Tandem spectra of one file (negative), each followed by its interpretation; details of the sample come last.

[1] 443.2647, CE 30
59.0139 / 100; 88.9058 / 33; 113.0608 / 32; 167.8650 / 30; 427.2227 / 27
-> Tentative composition C23H39O8-. Another ion of the same compound would help confirm this. The spectrum may be mixed. It comes off at 438 s.
Peak formulas, by exact mass: 59.0139: C2H3O2-; 113.0608: C6H9O2-

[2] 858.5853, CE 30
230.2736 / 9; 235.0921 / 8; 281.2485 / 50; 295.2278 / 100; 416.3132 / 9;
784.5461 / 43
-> Probably PC 36:3;O, C44H82NO9P, as [M+CH3COO]-. It comes off at 438 s.
Peak formulas, by exact mass: 281.2485: C18H33O2-; 295.2278: C18H31O3-

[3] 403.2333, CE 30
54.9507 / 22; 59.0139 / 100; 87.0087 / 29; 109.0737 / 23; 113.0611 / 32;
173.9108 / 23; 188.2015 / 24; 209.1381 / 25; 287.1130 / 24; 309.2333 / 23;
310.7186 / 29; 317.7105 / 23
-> Tentative composition C20H35O8-. The spectrum may be mixed. It comes off at 440 s.

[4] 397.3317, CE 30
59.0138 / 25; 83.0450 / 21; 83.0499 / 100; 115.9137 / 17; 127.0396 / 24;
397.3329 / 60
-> Ion C24H45O4-, likely [M-H]- of C24H46O4; structure open. Likely class: Fatty Acyls. The spectrum may be mixed. It comes off at 436 s.
Structure candidates for C24H46O4 [M-H]-, most likely first: 0.18 6-octadecoxy-6-oxohexanoic acid, CCCCCCCCCCCCCCCCCCOC(=O)CCCCC(=O)O; 0.07 6-(16-methylheptadecoxy)-6-oxohexanoic acid, CC(C)CCCCCCCCCCCCCCCOC(=O)CCCCC(=O)O; 0.07 CC(CCC(COC(=O)CCCCC(=O)O)C(C)CC(C)(C)C)CC(C)(C)C; 0.68 other
Peak formulas, by exact mass: 59.0138: C2H3O2-; 83.0499: C5H7O-; 127.0396: C6H7O3-; 397.3329: C24H45O4- (precursor)

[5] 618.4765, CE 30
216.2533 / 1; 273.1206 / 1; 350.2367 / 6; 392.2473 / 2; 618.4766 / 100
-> Tentative composition C34H68NO6S-. It comes off at 434 s.
Structure candidates for C34H69NO6S [M-H]-, most likely first: 0.30 Sulfobacin A, CC(C)CCCCCCCCCCCC(O)CC(=O)NC(CS(=O)(=O)O)C(O)CCCCCCCCCCCC(C)C; 0.07 CCCCCCCCCCCCCCCC(O)C(=O)NC(CS(=O)(=O)O)C(O)CCCCCCCCCCCCCC; 0.63 other
Peak formulas, by exact mass: 350.2367: C17H36NO4S-; 392.2473: C19H38NO5S-; 618.4766: C34H68NO6S- (precursor)

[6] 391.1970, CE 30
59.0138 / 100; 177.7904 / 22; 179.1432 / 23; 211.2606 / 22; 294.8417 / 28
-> Tentative composition C18H31O9-. It comes off at 438 s.
Peak formulas, by exact mass: 59.0138: C2H3O2-; 179.1432: C12H19O-

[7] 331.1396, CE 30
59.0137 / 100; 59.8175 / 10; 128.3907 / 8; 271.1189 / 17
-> Composition C15H23O8-; not identified further. It comes off at 434 s.
Peak formulas, by exact mass: 59.0137: C2H3O2-; 271.1189: C13H19O6- (C2H4O2 lost)

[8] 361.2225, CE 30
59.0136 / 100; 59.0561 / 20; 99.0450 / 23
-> Composition C18H33O7-; not identified further. The spectrum may be mixed. It comes off at 434 s.
Peak formulas, by exact mass: 59.0136: C2H3O2-; 99.0450: C5H7O2-

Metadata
Organism or sample type: Caenorhabditis elegans
Acquired on: Thermo Orbitrap ID-X Tribrid
Method: negative mode lipidomics, C18
Time: day 1 adult
Material: whole worms (day 1 adults)
Medium: NGM plates with OP50, 51 mM NaCl
Genotype: wild type
Sample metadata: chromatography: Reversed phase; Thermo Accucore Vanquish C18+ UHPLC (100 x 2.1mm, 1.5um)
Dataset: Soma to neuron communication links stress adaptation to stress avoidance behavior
